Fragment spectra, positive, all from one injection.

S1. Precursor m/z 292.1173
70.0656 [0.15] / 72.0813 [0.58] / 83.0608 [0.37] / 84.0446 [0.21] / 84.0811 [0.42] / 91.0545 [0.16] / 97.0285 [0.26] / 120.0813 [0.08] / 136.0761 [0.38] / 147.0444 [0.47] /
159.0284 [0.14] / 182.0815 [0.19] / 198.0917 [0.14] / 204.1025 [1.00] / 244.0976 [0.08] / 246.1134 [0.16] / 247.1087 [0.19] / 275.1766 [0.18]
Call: Ion formula probably C15H18NO5+. A better scan would help confirm this. Confidence 0.74. Elutes at 0.5 min.
Assigned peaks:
246.1134 C14H16NO3+
244.0976 C14H14NO3+
204.1025 C12H14NO2+
198.0917 C13H12NO+
182.0815 C9H12NO3+
159.0284 C6H7O5+
147.0444 C9H7O2+
136.0761 C8H10NO+
120.0813 C8H10N+
97.0285 C5H5O2+
91.0545 C7H7+
84.0811 C5H10N+
84.0446 C4H6NO+
72.0813 C4H10N+
70.0656 C4H8N+

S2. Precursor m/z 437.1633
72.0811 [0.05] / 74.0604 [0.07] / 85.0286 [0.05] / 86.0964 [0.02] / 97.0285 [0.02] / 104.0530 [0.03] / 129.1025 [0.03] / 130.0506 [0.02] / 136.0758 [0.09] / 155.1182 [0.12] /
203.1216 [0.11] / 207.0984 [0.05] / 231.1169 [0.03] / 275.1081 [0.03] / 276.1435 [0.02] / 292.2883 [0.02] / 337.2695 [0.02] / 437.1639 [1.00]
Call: By mass alone: 155.1182 C8H15N2O+, 130.0506 C5H8NO3+, 129.1025 C6H13N2O+, 86.0964 C5H12N+, 85.0286 C4H5O2+, 74.0604 C3H8NO+, 72.0811 C4H10N+. Commonly read as 86.0964 (leucine or isoleucine immonium), though other structures fit. Elutes at 0.4 min.

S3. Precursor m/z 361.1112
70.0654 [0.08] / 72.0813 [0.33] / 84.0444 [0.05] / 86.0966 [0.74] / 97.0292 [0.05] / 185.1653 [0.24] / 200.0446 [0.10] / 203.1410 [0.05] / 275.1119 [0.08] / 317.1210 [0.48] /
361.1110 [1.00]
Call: Mass differences fit CO2 to 317.1210, C3H2O3 to 275.1119. By mass alone: 97.0292 C5H5O2+, 86.0966 C5H12N+, 84.0444 C4H6NO+, 72.0813 C4H10N+, 70.0654 C4H8N+. Commonly read as 86.0966 (leucine or isoleucine immonium), though other structures fit. Elutes at 0.6 min.

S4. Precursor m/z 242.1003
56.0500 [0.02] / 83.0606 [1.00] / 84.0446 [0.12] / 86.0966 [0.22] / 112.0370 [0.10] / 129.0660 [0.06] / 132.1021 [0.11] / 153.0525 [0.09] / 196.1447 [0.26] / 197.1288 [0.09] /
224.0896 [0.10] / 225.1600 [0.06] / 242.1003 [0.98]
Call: The ion is C9H17NNaO5+. Elutes at 0.5 min.

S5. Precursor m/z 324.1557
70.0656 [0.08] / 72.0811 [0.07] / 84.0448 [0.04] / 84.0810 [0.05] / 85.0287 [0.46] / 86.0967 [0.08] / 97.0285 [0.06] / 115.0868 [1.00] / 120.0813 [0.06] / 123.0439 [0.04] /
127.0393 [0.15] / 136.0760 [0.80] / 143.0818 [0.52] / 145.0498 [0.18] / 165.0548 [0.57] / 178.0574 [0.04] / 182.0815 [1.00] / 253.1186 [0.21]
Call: [M+H]+ of C15H21N3O5; a weak lead is Ala-Ala-Tyr, CC(N)C(=O)NC(C)C(=O)NC(Cc1ccc(O)cc1)C(=O)O or something close to it. Confidence 0.60. Elutes at 0.5 min.
Assigned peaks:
253.1186 C12H17N2O4+
182.0815 C9H12NO3+
165.0548 C9H9O3+
145.0498 C6H9O4+
143.0818 C6H11N2O2+
136.0760 C8H10NO+
127.0393 C6H7O3+
123.0439 C7H7O2+
120.0813 C8H10N+
115.0868 C5H11N2O+
97.0285 C5H5O2+
86.0967 C5H12N+
85.0287 C4H5O2+
84.0810 C5H10N+
84.0448 C4H6NO+
72.0811 C4H10N+
70.0656 C4H8N+
Candidates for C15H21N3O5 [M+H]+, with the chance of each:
60% Ala-Ala-Tyr, CC(N)C(=O)NC(C)C(=O)NC(Cc1ccc(O)cc1)C(=O)O
40% not listed

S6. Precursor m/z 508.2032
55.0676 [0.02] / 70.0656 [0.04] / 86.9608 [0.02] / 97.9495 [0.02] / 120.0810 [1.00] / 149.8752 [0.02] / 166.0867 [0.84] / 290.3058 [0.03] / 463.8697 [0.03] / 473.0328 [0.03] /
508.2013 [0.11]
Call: By mass alone: 120.0810 C8H10N+. Commonly read as 120.0810 (phenylalanine immonium), though other structures fit. Ranked ion formulas (unconfirmed): C21H34NO13+ 0.86. The first would be C21H30O13 as [M+NH4]+. Elutes at 0.5 min.

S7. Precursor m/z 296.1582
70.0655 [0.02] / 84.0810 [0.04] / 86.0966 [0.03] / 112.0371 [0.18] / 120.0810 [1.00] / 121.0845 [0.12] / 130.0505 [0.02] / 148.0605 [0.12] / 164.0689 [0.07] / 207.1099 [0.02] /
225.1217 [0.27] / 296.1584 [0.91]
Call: Ion C12H23N3NaO4+, likely [M+Na]+ of C12H23N3O4; structure open. Confidence 0.87. Elutes at 0.5 min.
Assigned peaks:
296.1584 precursor
225.1217 C9H18N2NaO3+
164.0689 C7H11NNaO2+
148.0605 C5H10NO4+
120.0810 C8H10N+
112.0371 C3H7NNaO2+

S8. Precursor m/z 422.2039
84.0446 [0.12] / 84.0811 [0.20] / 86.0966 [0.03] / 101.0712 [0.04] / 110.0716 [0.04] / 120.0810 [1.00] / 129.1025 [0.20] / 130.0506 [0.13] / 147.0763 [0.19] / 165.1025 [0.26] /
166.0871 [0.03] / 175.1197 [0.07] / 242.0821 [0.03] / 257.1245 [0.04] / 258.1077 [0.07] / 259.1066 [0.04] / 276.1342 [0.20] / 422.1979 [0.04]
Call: Likely Phe-Gln-Gln, NC(=O)CCC(NC(=O)C(CCC(N)=O)NC(=O)C(N)Cc1ccccc1)C(=O)O or a close isomer (C19H27N5O6, [M+H]+). Likely class: Polypeptides. Confidence 0.76. Elutes at 0.5 min.
Assigned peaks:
276.1342 C14H18N3O3+
258.1077 C10H16N3O5+
175.1197 C6H15N4O2+
165.1025 C9H13N2O+
147.0763 C5H11N2O3+
130.0506 C5H8NO3+
129.1025 C6H13N2O+
120.0810 C8H10N+
110.0716 C5H8N3+
84.0811 C5H10N+
84.0446 C4H6NO+
Candidates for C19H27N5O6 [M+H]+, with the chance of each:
76% Phe-Gln-Gln, NC(=O)CCC(NC(=O)C(CCC(N)=O)NC(=O)C(N)Cc1ccccc1)C(=O)O
24% not listed

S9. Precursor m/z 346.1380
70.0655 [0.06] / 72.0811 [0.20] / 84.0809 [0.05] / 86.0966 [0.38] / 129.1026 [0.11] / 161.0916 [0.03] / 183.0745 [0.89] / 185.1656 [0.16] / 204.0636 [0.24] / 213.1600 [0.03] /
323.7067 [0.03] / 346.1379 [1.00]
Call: Ion C15H21N3NaO5+, likely [M+Na]+ of C15H21N3O5; structure open. A better scan would help confirm this. Confidence 0.83. Elutes at 0.5 min.
Assigned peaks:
346.1379 precursor
204.0636 C9H11NNaO3+
183.0745 C6H12N2NaO3+
129.1026 C6H13N2O+
86.0966 C5H12N+
84.0809 C5H10N+
72.0811 C4H10N+
70.0655 C4H8N+
Candidates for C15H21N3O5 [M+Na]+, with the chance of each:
11% Ser-Ala-Phe, CC(NC(=O)C(N)CO)C(=O)NC(Cc1ccccc1)C(=O)O
4% Ala-Ser-Phe, CC(N)C(=O)NC(CO)C(=O)NC(Cc1ccccc1)C(=O)O
85% not listed

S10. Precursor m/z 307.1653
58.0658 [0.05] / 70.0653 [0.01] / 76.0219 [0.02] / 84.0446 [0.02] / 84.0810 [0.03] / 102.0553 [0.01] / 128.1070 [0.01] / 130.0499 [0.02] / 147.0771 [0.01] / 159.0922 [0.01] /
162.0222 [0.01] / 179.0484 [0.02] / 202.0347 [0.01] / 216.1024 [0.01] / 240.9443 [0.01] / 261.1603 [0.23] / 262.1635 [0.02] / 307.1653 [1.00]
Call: The ion is C16H23N2O4+. A better scan would help confirm this. Confidence 0.93. Elutes at 0.6 min.
Assigned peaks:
307.1653 precursor
261.1603 C15H21N2O2+
216.1024 C13H14NO2+
179.0484 C13H7O+
159.0922 C10H11N2+
130.0499 C5H8NO3+
84.0810 C5H10N+
84.0446 C4H6NO+
58.0658 C3H8N+

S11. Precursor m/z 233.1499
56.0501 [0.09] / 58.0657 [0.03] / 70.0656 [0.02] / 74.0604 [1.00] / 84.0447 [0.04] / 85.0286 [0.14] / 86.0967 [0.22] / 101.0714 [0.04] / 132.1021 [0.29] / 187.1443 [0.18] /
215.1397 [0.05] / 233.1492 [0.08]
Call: Ion C10H21N2O4+, likely [M+H]+ of C10H20N2O4; structure open. Likely class: Carboxylic acids and derivatives. Confidence 0.99. Elutes at 0.5 min.
Assigned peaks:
233.1492 precursor
215.1397 C10H19N2O3+
187.1443 C9H19N2O2+
132.1021 C6H14NO2+
86.0967 C5H12N+
85.0286 C4H5O2+
74.0604 C3H8NO+
56.0501 C3H6N+
Candidates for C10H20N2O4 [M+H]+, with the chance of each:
30% Threonylleucine, CC(C)CC(NC(=O)C(N)C(C)O)C(=O)O
10% Thr-Ile, CCC(C)C(NC(=O)C(N)C(C)O)C(=O)O
60% not listed

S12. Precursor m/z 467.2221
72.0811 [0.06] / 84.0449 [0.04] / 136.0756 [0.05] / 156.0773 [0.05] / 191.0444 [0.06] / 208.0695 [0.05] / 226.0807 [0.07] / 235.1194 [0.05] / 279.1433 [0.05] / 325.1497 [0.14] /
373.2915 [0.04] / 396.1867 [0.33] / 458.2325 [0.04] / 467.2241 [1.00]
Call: Ion C18H32N6NaO7+, likely [M+Na]+ of C18H32N6O7; structure open. Another ion of the same compound would help confirm this. Confidence 0.85. Elutes at 0.5 min.
Assigned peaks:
467.2241 precursor
235.1194 C11H15N4O2+
226.0807 C7H13N3NaO4+
208.0695 C7H11N3NaO3+
156.0773 C6H10N3O2+
136.0756 C8H10NO+
84.0449 C4H6NO+
72.0811 C4H10N+

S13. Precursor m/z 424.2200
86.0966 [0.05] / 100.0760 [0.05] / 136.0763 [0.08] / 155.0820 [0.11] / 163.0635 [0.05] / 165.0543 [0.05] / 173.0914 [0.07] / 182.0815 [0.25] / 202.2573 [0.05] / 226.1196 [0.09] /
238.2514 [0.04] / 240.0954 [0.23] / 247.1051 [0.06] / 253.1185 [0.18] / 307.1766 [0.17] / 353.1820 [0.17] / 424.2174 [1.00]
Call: Ion formula probably C19H30N5O6+. Another ion of the same compound would help confirm this. Confidence 0.72. Elutes at 0.6 min.
Assigned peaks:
424.2174 precursor
353.1820 C16H25N4O5+
307.1766 C15H23N4O3+
253.1185 C12H17N2O4+
247.1051 C8H15N4O5+
240.0954 C5H14N5O6+
226.1196 C10H16N3O3+
182.0815 C9H12NO3+
165.0543 C9H9O3+
163.0635 C9H9NO2+•
155.0820 C7H11N2O2+
136.0763 C8H10NO+
100.0760 C5H10NO+
86.0966 C5H12N+

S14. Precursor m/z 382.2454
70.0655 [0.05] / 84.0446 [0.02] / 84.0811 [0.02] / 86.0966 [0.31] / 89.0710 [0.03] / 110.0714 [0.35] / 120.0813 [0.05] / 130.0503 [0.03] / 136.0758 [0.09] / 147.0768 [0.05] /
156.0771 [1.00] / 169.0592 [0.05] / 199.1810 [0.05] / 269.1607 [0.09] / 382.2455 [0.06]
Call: [M+H]+ of C18H31N5O4; a weak lead is CCC(C)C(NC(=O)C(N)CC(C)C)C(=O)NC(Cc1cnc[nH]1)C(=O)O or something close to it. Likely class: Polypeptides. Confidence 0.52. Elutes at 0.5 min.
Assigned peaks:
382.2455 precursor
269.1607 C12H21N4O3+
199.1810 C11H23N2O+
156.0771 C6H10N3O2+
147.0768 C5H11N2O3+
136.0758 C8H10NO+
120.0813 C8H10N+
110.0714 C5H8N3+
86.0966 C5H12N+
70.0655 C4H8N+

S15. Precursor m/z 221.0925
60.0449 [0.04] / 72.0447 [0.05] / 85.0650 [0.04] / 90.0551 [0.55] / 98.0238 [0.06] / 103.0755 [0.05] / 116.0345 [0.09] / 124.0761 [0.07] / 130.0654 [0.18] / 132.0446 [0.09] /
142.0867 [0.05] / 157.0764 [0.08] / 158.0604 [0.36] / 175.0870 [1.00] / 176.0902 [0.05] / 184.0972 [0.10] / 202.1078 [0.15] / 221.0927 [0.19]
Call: Tentatively Oxindolylalanine, NC(CC1C(=O)Nc2ccccc21)C(=O)O (C11H12N2O3, [M+H]+). Confidence 0.56. Elutes at 0.5 min.
Assigned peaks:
221.0927 precursor
175.0870 C10H11N2O+
158.0604 C10H8NO+
157.0764 C10H9N2+
132.0446 C8H6NO+
130.0654 C9H8N+
124.0761 C7H10NO+
116.0345 C4H6NO3+
98.0238 C4H4NO2+
90.0551 C3H8NO2+
72.0447 C3H6NO+
Candidates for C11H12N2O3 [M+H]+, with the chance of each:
56% Oxindolylalanine, NC(CC1C(=O)Nc2ccccc21)C(=O)O
4% 2-(3-amino-2-oxo-3,4-dihydro-1H-quinolin-4-yl)acetic acid, NC1C(=O)Nc2ccccc2C1CC(=O)O
4% 2-amino-3-(3-hydroxyindol-3-yl)propanoic acid, NC(CC1(O)C=Nc2ccccc21)C(=O)O
4% O=C(O)C1CC2(O)c3ccccc3NC2N1
32% not listed

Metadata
Organism or sample type: Mus musculus
Instrument: Q Exactive
Sample: extract: methanol-water (1:1); material: stomach; method: reverse phase C18, positive ESI, Q Exactive
Dataset: ABX 3D Mouse Plates 1-16
MassIVE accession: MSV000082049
